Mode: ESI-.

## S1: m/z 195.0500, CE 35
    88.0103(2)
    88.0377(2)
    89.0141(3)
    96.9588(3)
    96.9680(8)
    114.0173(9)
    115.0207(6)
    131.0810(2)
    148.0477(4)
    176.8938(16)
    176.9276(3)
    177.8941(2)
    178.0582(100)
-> Tentative composition C6H11O7-. This spectrum alone may not be enough to confirm it. Some main peaks are unassigned, so the spectrum may be mixed. The spectrum may be mixed. tR 736 s.

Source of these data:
Organism or sample type: Mus musculus
Mass spectrometer: Thermo Q Exactive Orbitrap
Material: maternal serum
Time: embryonic day 15
Health: normal pregnancy (euglycemic)
Treatment: 13C-glucose infusion of dam for 3 hours
Genotype: wild type dam
Run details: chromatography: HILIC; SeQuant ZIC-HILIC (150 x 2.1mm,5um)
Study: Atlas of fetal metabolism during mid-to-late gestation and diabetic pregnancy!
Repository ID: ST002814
